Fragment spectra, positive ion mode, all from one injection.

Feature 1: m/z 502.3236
[72.0808, 18] (C4H10N+)
[86.0961, 52] (C5H12N+)
[110.0724, 34] (C5H8N3+)
[120.0810, 100] (C8H10N+)
[143.1192, 77] (C7H15N2O+)
[171.1131, 81] (C8H15N2O2+)
[172.1165, 11]
[173.0902, 11]
[185.1659, 46] (C10H21N2O+)
[213.1594, 14]
[215.1397, 15] (C10H19N2O3+)
[225.1570, 23] (C7H21N4O4+)
[233.1642, 60]
[253.0916, 12]
[270.1818, 59] (C13H24N3O3+)
[354.1386, 16]
[423.1647, 14]
[441.1730, 15]
Annotation: Likely formula C23H43N5O7 ([M+H]+, ion C23H44N5O7+). Class: Carboxylic acids and derivatives. This scan alone may not settle the call. Confidence 0.90. Retention 185 s.

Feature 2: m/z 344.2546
[69.0702, 4] (C5H9+)
[72.0812, 27] (C4H10N+)
[86.0971, 100] (C5H12N+)
[87.1008, 4]
[110.0707, 5] (C5H8N3+)
[120.0795, 4]
[132.1013, 9]
[145.0272, 4]
[177.0567, 7]
[181.0492, 12]
[185.1651, 55] (C10H21N2O+)
[186.1669, 7]
[199.1817, 5] (C11H23N2O+)
[213.1588, 6]
[213.9987, 4]
[231.1647, 7]
[273.0363, 4]
[291.0404, 4]
Annotation: [M+H]+ of C17H33N3O4; a weak lead is Val-Leu-Ile, CCC(C)C(NC(=O)C(CC(C)C)NC(=O)C(N)C(C)C)C(=O)O or something close to it. Class: Polypeptides. Confidence 0.51. Retention 191 s.
Ranked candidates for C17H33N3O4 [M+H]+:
Val-Ile-Ile, CCC(C)C(NC(=O)C(NC(=O)C(N)C(C)C)C(C)CC)C(=O)O 6%
Val-Ile-Leu, CCC(C)C(NC(=O)C(N)C(C)C)C(=O)NC(CC(C)C)C(=O)O 4%
Val-Leu-Ile, CCC(C)C(NC(=O)C(CC(C)C)NC(=O)C(N)C(C)C)C(=O)O 3%
something else 87%

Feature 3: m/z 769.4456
[171.1133, 9] (C8H15N2O2+)
[183.1499, 10] (C10H19N2O+)
[203.1032, 100] (C8H15N2O4+)
[204.1056, 10]
[211.1449, 13] (C11H19N2O2+)
[240.1344, 25] (C11H18N3O3+)
[258.1453, 15] (C11H20N3O4+)
[311.2082, 7]
[329.2180, 6]
[339.2033, 17]
[355.1971, 4]
[357.2141, 8]
[413.2395, 48]
[414.2418, 12]
[436.2562, 4]
[549.3401, 8]
[567.3510, 9]
[769.4462, 19] (precursor)
Annotation: Best ion formula, uncertain: C35H61N8O11+. Confidence 0.69. Retention 193 s.

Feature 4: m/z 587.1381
[437.0800, 8]
[449.0855, 9] (C22H18NaO9+)
[450.0856, 6]
[467.0980, 15]
[479.0950, 21] (C23H20NaO10+)
[480.1022, 9]
[497.1073, 27]
[498.1090, 8]
[509.1064, 11] (C24H22NaO11+ (C2H6O3 lost))
[521.1121, 8]
[527.1161, 16] (C24H24NaO12+ (C2H4O2 lost))
[533.1053, 13]
[551.1165, 36]
[552.1221, 10]
[569.1259, 100] (C26H26NaO13+ (H2O lost))
[570.1294, 40]
[571.1332, 7]
[587.1367, 96] (precursor)
Annotation: [M+Na]+ of C26H28O14; best candidate, uncertain: Schaftoside, O=c1cc(-c2ccc(O)cc2)oc2c(C3OCC(O)C(O)C3O)c(O)c(C3OC(CO)C(O)C(O)C3O)c(O)c12. Class: Flavonoids. Confidence 0.59. Retention 185 s.
Ranked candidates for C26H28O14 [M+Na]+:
Schaftoside, O=c1cc(-c2ccc(O)cc2)oc2c(C3OCC(O)C(O)C3O)c(O)c(C3OC(CO)C(O)C(O)C3O)c(O)c12 59%
Isoschaftoside, O=c1cc(-c2ccc(O)cc2)oc2c(C3OC(CO)C(O)C(O)C3O)c(O)c(C3OCC(O)C(O)C3O)c(O)c12 11%
COc1ccc(-c2cc(=O)c3c(O)c(C4OCC(O)C(O)C4O)c(O)c(C4OCC(O)C(O)C4O)c3o2)cc1O 3%
something else 27%

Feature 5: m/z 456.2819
[70.0655, 14] (C4H8N+)
[86.0977, 11] (C5H12N+)
[116.0703, 10] (C5H10NO2+)
[120.0815, 11] (C8H10N+)
[136.0749, 10] (C6H8N4+•)
[147.0432, 17] (C7H5N3O+•)
[169.1332, 7]
[204.1018, 8] (C12H14NO2+)
[215.1388, 100] (C10H19N2O3+)
[216.1428, 16]
[220.0951, 13]
[259.0965, 51]
[260.0989, 16]
[285.0750, 6]
[291.1684, 7] (C11H23N4O5+)
[294.1839, 7]
[316.1157, 6]
[323.0933, 6]
Annotation: Best ion formula, uncertain: C21H38N5O6+. Confidence 0.56. Retention 189 s.
Ranked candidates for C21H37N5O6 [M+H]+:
Gln-Leu-Val-Pro, CC(C)CC(NC(=O)C(N)CCC(N)=O)C(=O)NC(C(=O)N1CCCC1C(=O)O)C(C)C 23%
something else 77%

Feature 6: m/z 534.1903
[72.0821, 4]
[110.0711, 10] (C5H8N3+)
[129.1384, 5] (C7H17N2+)
[136.0771, 4] (C8H10NO+)
[146.1655, 30] (C7H20N3+)
[147.0445, 34] (C9H7O2+)
[173.0928, 4] (C7H13N2O3+)
[185.0546, 4]
[204.1021, 62] (C12H14NO2+)
[205.1037, 10]
[221.1299, 9] (C12H17N2O2+)
[261.1581, 4]
[275.1758, 49] (C16H23N2O2+)
[276.1802, 8]
[292.2015, 100] (C16H26N3O2+)
[293.2042, 17]
[308.1945, 4]
[388.1546, 9]
Annotation: Likely formula C25H31N3O8S ([M+H]+, ion C25H32N3O8S+). Class: Organic sulfuric acids and derivatives. Confidence 0.89. Retention 189 s.
Ranked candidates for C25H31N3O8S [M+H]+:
O=C(C=Cc1ccc(O)cc1)NCCCCNCCCNC(=O)C=Cc1ccc(O)c(OS(=O)(=O)O)c1 (in silico) 12%
O=C(C=Cc1ccc(O)cc1)NCCCCNCCCNC(=O)C=Cc1ccc(OS(=O)(=O)O)c(O)c1 (in silico) 5%
something else 83%

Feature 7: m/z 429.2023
[86.0962, 26] (C5H12N+)
[116.0707, 24] (C5H10NO2+)
[157.1324, 15]
[159.0908, 16]
[170.0606, 20] (C11H8NO+)
[181.1353, 28]
[186.0553, 16] (C11H8NO2+)
[215.1413, 26]
[217.0499, 17] (C12H9O4+)
[218.0829, 30] (C12H12NO3+)
[234.0754, 18]
[242.1505, 22]
[246.0763, 24] (C13H12NO4+)
[259.0977, 100] (C15H15O4+)
[260.0992, 18]
[288.1242, 49] (C16H18NO4+)
[312.2265, 14]
[429.2012, 14] (precursor)
Annotation: Best ion formula, uncertain: C23H29N2O6+. This scan alone may not settle the call. Confidence 0.76. Retention 187 s.

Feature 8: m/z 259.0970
[173.0604, 7] (C11H9O2+ (C4H6O2 lost))
[177.0533, 7]
[184.0528, 7]
[189.0551, 23] (C11H9O3+ (C4H6O lost))
[190.0592, 9]
[199.0771, 7]
[201.0527, 7]
[202.0256, 14]
[203.0326, 9]
[205.0492, 29] (C11H9O4+ (C4H6 lost))
[213.0536, 8]
[217.0510, 14] (C12H9O4+ (C3H6 lost))
[226.0639, 8]
[227.0705, 24] (C14H11O3+ (CH4O lost))
[229.0492, 100] (C13H9O4+ (C2H6 lost))
[230.0546, 22]
[244.0717, 12]
[259.0960, 62] (precursor)
Annotation: Likely formula C15H14O4 ([M+H]+, ion C15H15O4+). Confidence 0.88. Retention 192 s.
Ranked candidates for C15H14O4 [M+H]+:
Xanthoxyletin, COc1c2c(cc3oc(=O)ccc13)OC(C)(C)C=C2 24%
5-Methoxyseselin, COc1cc2c(c3oc(=O)ccc13)C=CC(C)(C)O2 7%
something else 69%

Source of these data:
Organism: Mus musculus
Mass spectrometer: maXis
Material: feces
Method: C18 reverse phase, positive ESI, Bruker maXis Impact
Health: healthy
Treatment: Salmonella infection
Sex: male
Extract: 50% methanol
Time: day 0
Data set: SEED - Mouse Fecal Samples
Keywords: mouse, fecal, CMI, SEED
